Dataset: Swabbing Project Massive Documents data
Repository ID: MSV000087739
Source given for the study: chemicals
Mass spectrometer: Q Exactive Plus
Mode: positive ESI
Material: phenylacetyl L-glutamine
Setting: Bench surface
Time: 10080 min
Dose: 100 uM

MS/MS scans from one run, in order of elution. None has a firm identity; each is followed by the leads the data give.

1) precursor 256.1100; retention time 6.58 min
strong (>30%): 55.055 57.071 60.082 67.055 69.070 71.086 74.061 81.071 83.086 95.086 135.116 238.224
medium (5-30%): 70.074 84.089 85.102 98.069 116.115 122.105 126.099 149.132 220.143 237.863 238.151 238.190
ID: Ion C13H19ClNO2+, likely [M+H]+ of C13H18ClNO2; structure open. This scan alone may not settle the call. (p = 0.73).
Peaks:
  55.055 C4H7+
  57.071 C4H9+
  60.082 C3H10N+
  67.055 C5H7+
  69.070 C5H9+
  71.086 C5H11+
  74.061 C3H8NO+
  81.071 C6H9+
  83.086 C6H11+
  85.102 C6H13+
  95.086 C7H11+
  135.116 C10H15+
  149.132 C11H17+

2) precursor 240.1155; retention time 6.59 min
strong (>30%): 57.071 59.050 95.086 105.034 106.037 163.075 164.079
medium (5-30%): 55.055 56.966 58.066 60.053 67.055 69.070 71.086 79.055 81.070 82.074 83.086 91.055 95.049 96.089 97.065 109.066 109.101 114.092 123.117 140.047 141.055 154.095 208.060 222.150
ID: Tentative composition C13H19ClNO+. This scan alone may not settle the call. (p = 0.82).
Peaks:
  55.055 C4H7+
  57.071 C4H9+
  58.066 C3H8N+
  59.050 C3H7O+
  67.055 C5H7+
  69.070 C5H9+
  71.086 C5H11+
  79.055 C6H7+
  81.070 C6H9+
  83.086 C6H11+
  91.055 C7H7+
  95.049 C6H7O+
  95.086 C7H11+
  97.065 C6H9O+
  105.034 C7H5O+
  109.066 C7H9O+
  109.101 C8H13+
  114.092 C6H12NO+
  123.117 C9H15+

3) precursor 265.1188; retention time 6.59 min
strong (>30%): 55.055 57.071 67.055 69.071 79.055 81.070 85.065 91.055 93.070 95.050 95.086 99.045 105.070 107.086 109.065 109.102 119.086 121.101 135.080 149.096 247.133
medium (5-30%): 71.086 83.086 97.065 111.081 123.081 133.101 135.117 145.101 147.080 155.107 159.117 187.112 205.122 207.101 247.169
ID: Composition C13H17N2O4+; not identified further. This scan alone may not settle the call. (p = 0.93).
Peaks:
  55.055 C4H7+
  57.071 C4H9+
  67.055 C5H7+
  69.071 C5H9+
  71.086 C5H11+
  79.055 C6H7+
  81.070 C6H9+
  83.086 C6H11+
  85.065 C5H9O+
  91.055 C7H7+
  93.070 C7H9+
  95.050 C6H7O+
  95.086 C7H11+
  97.065 C6H9O+
  99.045 C5H7O2+
  105.070 C8H9+
  107.086 C8H11+
  109.065 C7H9O+
  109.102 C8H13+
  111.081 C7H11O+
  119.086 C9H11+
  121.101 C9H13+
  123.081 C8H11O+
  133.101 C10H13+
  135.080 C9H11O+
  135.117 C10H15+
  145.101 C11H13+
  147.080 C10H11O+
  149.096 C10H13O+
  155.107 C9H15O2+
  159.117 C12H15+
  207.101 C12H15O3+ (CH2N2O lost)

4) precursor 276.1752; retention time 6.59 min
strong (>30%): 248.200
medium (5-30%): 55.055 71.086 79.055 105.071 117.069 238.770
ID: Tentative composition C20H22N+.

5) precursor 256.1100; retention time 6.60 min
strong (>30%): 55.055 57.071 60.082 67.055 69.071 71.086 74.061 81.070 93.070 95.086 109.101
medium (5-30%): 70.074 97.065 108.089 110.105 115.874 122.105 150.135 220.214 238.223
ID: Tentative composition C13H19ClNO2+. (p = 0.64).
Peaks:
  55.055 C4H7+
  57.071 C4H9+
  60.082 C3H10N+
  67.055 C5H7+
  69.071 C5H9+
  71.086 C5H11+
  74.061 C3H8NO+
  81.070 C6H9+
  93.070 C7H9+
  95.086 C7H11+
  97.065 C6H9O+
  109.101 C8H13+

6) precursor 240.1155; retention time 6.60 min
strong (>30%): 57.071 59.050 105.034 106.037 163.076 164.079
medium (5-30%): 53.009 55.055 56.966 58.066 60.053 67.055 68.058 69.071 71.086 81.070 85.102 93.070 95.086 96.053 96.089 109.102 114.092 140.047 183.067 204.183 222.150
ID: Tentative composition C13H19ClNO+. This scan alone may not settle the call. (p = 0.83).
Peaks:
  55.055 C4H7+
  57.071 C4H9+
  58.066 C3H8N+
  59.050 C3H7O+
  67.055 C5H7+
  69.071 C5H9+
  71.086 C5H11+
  81.070 C6H9+
  85.102 C6H13+
  93.070 C7H9+
  95.086 C7H11+
  105.034 C7H5O+
  109.102 C8H13+
  114.092 C6H12NO+

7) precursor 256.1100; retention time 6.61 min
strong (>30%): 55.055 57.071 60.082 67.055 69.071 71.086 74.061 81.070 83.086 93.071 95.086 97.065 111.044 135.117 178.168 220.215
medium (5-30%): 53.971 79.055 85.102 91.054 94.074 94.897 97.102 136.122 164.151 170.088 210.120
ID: Tentative composition C13H19ClNO2+. (p = 0.63).
Peaks:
  55.055 C4H7+
  57.071 C4H9+
  60.082 C3H10N+
  67.055 C5H7+
  69.071 C5H9+
  71.086 C5H11+
  74.061 C3H8NO+
  79.055 C6H7+
  81.070 C6H9+
  83.086 C6H11+
  85.102 C6H13+
  91.054 C7H7+
  93.071 C7H9+
  95.086 C7H11+
  97.065 C6H9O+
  97.102 C7H13+
  111.044 C6H7O2+
  135.117 C10H15+

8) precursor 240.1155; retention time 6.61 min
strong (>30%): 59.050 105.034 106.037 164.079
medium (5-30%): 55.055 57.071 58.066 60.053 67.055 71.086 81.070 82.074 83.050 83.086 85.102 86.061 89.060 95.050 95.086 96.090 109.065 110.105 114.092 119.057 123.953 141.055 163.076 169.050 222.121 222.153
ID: Tentative composition C13H19ClNO+. This scan alone may not settle the call. (p = 0.83).
Peaks:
  55.055 C4H7+
  57.071 C4H9+
  58.066 C3H8N+
  59.050 C3H7O+
  67.055 C5H7+
  71.086 C5H11+
  81.070 C6H9+
  83.050 C5H7O+
  83.086 C6H11+
  85.102 C6H13+
  86.061 C4H8NO+
  95.050 C6H7O+
  95.086 C7H11+
  105.034 C7H5O+
  109.065 C7H9O+
  114.092 C6H12NO+

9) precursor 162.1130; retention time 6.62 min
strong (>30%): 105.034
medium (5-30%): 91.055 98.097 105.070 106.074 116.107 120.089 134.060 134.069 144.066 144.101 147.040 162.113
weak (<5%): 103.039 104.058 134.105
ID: Tentative composition C7H16NO3+. Much of the strong signal is not assigned to this ion.

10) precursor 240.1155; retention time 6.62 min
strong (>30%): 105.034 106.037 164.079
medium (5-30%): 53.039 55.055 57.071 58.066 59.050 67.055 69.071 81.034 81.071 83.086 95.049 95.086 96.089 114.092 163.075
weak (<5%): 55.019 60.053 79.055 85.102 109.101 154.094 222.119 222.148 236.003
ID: Ion C13H19ClNO+, likely [M+H]+ of C13H18ClNO; structure open. This scan alone may not settle the call. (p = 0.79).
Peaks:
  53.039 C4H5+
  55.019 C3H3O+
  55.055 C4H7+
  57.071 C4H9+
  58.066 C3H8N+
  59.050 C3H7O+
  67.055 C5H7+
  69.071 C5H9+
  79.055 C6H7+
  81.034 C5H5O+
  81.071 C6H9+
  83.086 C6H11+
  85.102 C6H13+
  95.049 C6H7O+
  95.086 C7H11+
  105.034 C7H5O+
  109.101 C8H13+
  114.092 C6H12NO+

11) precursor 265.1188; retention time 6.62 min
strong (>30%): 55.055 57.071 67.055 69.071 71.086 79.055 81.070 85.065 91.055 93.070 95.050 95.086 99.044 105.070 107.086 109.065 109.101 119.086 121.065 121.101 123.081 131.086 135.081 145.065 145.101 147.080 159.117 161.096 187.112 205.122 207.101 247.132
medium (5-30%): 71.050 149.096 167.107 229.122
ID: Composition C13H17N2O4+; not identified further. This scan alone may not settle the call. (p = 0.93).
Peaks:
  55.055 C4H7+
  57.071 C4H9+
  67.055 C5H7+
  69.071 C5H9+
  71.050 C4H7O+
  71.086 C5H11+
  79.055 C6H7+
  81.070 C6H9+
  85.065 C5H9O+
  91.055 C7H7+
  93.070 C7H9+
  95.050 C6H7O+
  95.086 C7H11+
  99.044 C5H7O2+
  105.070 C8H9+
  107.086 C8H11+
  109.065 C7H9O+
  109.101 C8H13+
  119.086 C9H11+
  121.065 C8H9O+
  121.101 C9H13+
  123.081 C8H11O+
  131.086 C10H11+
  135.081 C9H11O+
  145.065 C10H9O+
  145.101 C11H13+
  147.080 C10H11O+
  149.096 C10H13O+
  159.117 C12H15+
  161.096 C11H13O+
  167.107 C10H15O2+ (C3H2N2O2 lost)
  207.101 C12H15O3+ (CH2N2O lost)

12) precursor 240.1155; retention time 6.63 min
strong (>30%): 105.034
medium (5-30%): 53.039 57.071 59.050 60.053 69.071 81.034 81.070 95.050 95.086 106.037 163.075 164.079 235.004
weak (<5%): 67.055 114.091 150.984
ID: Tentative composition C13H19ClNO+. (p = 0.79).
Peaks:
  53.039 C4H5+
  57.071 C4H9+
  59.050 C3H7O+
  67.055 C5H7+
  69.071 C5H9+
  81.034 C5H5O+
  81.070 C6H9+
  95.050 C6H7O+
  95.086 C7H11+
  105.034 C7H5O+
  114.091 C6H12NO+

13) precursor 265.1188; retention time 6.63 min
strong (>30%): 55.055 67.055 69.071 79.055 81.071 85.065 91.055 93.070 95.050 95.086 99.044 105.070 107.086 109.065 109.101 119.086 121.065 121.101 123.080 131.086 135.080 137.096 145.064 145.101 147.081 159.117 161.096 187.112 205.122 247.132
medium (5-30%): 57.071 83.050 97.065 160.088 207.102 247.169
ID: Composition C13H17N2O4+; not identified further. This scan alone may not settle the call. (p = 0.93).
Peaks:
  55.055 C4H7+
  57.071 C4H9+
  67.055 C5H7+
  69.071 C5H9+
  79.055 C6H7+
  81.071 C6H9+
  83.050 C5H7O+
  85.065 C5H9O+
  91.055 C7H7+
  93.070 C7H9+
  95.050 C6H7O+
  95.086 C7H11+
  97.065 C6H9O+
  99.044 C5H7O2+
  105.070 C8H9+
  107.086 C8H11+
  109.065 C7H9O+
  109.101 C8H13+
  119.086 C9H11+
  121.065 C8H9O+
  121.101 C9H13+
  123.080 C8H11O+
  131.086 C10H11+
  135.080 C9H11O+
  137.096 C9H13O+
  145.064 C10H9O+
  145.101 C11H13+
  147.081 C10H11O+
  159.117 C12H15+
  160.088 C11H12O+•
  161.096 C11H13O+
  207.102 C12H15O3+ (CH2N2O lost)

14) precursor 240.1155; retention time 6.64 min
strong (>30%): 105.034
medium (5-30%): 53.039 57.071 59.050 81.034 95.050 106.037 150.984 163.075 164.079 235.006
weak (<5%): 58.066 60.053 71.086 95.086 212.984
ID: Tentative composition C13H19ClNO+. (p = 0.79).
Peaks:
  53.039 C4H5+
  57.071 C4H9+
  58.066 C3H8N+
  59.050 C3H7O+
  71.086 C5H11+
  81.034 C5H5O+
  95.050 C6H7O+
  95.086 C7H11+
  105.034 C7H5O+

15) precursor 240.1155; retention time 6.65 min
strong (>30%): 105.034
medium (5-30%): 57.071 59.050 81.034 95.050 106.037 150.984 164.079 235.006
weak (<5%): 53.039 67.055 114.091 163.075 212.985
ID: Tentative composition C13H19ClNO+. (p = 0.79).
Peaks:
  53.039 C4H5+
  57.071 C4H9+
  59.050 C3H7O+
  67.055 C5H7+
  81.034 C5H5O+
  95.050 C6H7O+
  105.034 C7H5O+
  114.091 C6H12NO+

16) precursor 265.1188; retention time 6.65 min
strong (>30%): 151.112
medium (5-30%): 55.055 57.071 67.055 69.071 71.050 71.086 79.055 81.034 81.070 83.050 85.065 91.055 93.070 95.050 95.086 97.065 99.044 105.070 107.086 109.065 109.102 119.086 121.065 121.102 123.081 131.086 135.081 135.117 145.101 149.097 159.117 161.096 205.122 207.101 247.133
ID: Composition C13H17N2O4+; not identified further. This scan alone may not settle the call. (p = 0.93).
Peaks:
  55.055 C4H7+
  57.071 C4H9+
  67.055 C5H7+
  69.071 C5H9+
  71.050 C4H7O+
  71.086 C5H11+
  79.055 C6H7+
  81.034 C5H5O+
  81.070 C6H9+
  83.050 C5H7O+
  85.065 C5H9O+
  91.055 C7H7+
  93.070 C7H9+
  95.050 C6H7O+
  95.086 C7H11+
  97.065 C6H9O+
  99.044 C5H7O2+
  105.070 C8H9+
  107.086 C8H11+
  109.065 C7H9O+
  109.102 C8H13+
  119.086 C9H11+
  121.065 C8H9O+
  121.102 C9H13+
  123.081 C8H11O+
  131.086 C10H11+
  135.081 C9H11O+
  135.117 C10H15+
  145.101 C11H13+
  149.097 C10H13O+
  151.112 C10H15O+
  159.117 C12H15+
  161.096 C11H13O+
  207.101 C12H15O3+ (CH2N2O lost)
